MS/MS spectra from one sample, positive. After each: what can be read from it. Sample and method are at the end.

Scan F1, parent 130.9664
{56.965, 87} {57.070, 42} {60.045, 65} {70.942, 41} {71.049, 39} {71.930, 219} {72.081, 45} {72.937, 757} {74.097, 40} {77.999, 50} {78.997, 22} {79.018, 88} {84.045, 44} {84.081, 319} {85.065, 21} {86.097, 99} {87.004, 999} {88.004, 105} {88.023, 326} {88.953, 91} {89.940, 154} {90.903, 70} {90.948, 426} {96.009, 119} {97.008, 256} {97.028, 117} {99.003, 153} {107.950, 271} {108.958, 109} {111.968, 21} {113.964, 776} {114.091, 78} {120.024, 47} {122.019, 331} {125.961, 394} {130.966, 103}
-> Reads as iron adduct ion (FeC2H5NO2+). Observed at 0.7 min.

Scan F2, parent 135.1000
{55.935, 25} {56.965, 60} {59.050, 375}(C3H7O+ loss of C3H8O2) {69.034, 20} {73.065, 999}(C4H9O+ loss of C2H6O2) {75.027, 28} {85.028, 27} {86.060, 20} {89.060, 184}(C4H9O2+ loss of C2H6O) {90.947, 23} {103.039, 56} {107.086, 62}
-> C6H15O3+; most likely C6H14O3 as [M+H]+. No structure assigned. Class: Organooxygen compounds. Observed at 0.7 min.
Candidates for C6H14O3 [M+H]+, with the chance of each: 2-(2-Ethoxyethoxy)ethanol, CCOCCOCCO (38%); something else (62%)

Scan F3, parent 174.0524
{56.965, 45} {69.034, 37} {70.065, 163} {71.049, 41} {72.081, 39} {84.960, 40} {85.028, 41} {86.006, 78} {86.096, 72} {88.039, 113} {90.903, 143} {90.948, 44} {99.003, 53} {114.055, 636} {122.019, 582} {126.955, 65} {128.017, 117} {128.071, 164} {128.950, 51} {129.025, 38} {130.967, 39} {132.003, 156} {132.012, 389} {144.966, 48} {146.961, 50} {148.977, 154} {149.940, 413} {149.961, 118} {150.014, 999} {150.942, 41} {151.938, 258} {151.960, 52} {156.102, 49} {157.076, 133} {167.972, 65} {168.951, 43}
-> Ion formula C8H9NNaO2+; adduct and structure open. This ion alone may not settle the call. Some main peaks are unassigned, so the spectrum may be mixed. Observed at 0.7 min.

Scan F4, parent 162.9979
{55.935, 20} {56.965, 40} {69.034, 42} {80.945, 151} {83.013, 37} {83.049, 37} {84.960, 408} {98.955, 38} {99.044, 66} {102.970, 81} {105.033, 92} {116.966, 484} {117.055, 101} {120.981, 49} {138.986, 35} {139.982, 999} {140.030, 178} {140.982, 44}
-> Likely inorganic or metal-containing ion. This scan alone may not settle the call. Observed at 0.7 min.

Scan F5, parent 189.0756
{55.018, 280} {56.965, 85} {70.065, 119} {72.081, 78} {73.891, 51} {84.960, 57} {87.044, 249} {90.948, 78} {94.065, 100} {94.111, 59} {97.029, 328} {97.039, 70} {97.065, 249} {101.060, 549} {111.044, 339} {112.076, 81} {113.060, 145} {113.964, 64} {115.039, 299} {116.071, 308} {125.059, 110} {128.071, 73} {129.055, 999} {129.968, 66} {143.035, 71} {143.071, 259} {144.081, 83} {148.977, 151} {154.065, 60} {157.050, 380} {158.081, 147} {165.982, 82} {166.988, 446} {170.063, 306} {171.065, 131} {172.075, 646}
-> Losses from the precursor: CH4O to 157.050, CH2O2 to 143.071, C2H4O2 to 129.055, CH2O2 + H2O to 125.059. Low-mass fragments fit 143.071 C7H11O3+, 129.055 C6H9O3+, 128.071 C6H10NO2+, 116.071 C5H10NO2+, 115.039 C5H7O3+, 113.060 C6H9O2+, 112.076 C6H10NO+, 111.044 C6H7O2+, 101.060 C5H9O2+, 97.065 C6H9O+, 97.039 C4H5N2O+, 97.029 C5H5O2+, 94.065 C6H8N+, 87.044 C4H7O2+, 70.065 C4H8N+, 55.018 C3H3O+. Observed at 0.7 min.

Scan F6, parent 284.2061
{70.065, 74} {89.060, 812}(C4H9O2+) {98.060, 122} {103.039, 102}(C4H7O3+) {104.877, 20} {107.070, 27} {126.055, 26} {133.086, 665}(C6H13O3+) {142.050, 26} {151.098, 47} {177.112, 98} {195.123, 32} {239.149, 999}(C10H23O6+ loss of C2H7N) {240.152, 80}
-> [M+NH4]+ of C12H26O6; best candidate, uncertain: 3,6,9,12,15-Pentaoxaheptadecan-1-ol, CCOCCOCCOCCOCCOCCO. Observed at 0.7 min.
Candidates for C12H26O6 [M+NH4]+, with the chance of each: 3,6,9,12,15-Pentaoxaheptadecan-1-ol, CCOCCOCCOCCOCCOCCO (54%); something else (46%)

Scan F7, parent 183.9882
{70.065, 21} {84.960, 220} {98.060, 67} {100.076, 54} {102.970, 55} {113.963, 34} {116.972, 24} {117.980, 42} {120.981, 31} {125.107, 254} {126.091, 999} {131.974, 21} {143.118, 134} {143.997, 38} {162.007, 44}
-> Likely inorganic or metal-containing ion. This scan alone may not settle the call. Observed at 0.7 min.

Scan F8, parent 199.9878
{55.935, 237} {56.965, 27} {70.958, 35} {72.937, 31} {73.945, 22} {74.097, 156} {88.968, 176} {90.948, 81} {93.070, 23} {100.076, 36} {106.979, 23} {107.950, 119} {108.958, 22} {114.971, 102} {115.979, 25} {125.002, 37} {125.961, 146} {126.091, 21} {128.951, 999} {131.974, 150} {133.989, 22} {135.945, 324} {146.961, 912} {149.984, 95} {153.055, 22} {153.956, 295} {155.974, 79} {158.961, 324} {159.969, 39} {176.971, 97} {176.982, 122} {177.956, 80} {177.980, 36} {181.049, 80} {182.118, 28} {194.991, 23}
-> Likely inorganic or metal-containing ion. Observed at 0.7 min.

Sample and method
Sample origin: Homo sapiens
Instrument: Q Exactive
Extract: 80% methanol
Material: saliva
Time: 16:00 h
Data set: SEED - Saliva Dataset
Keywords: saliva, human, SEED
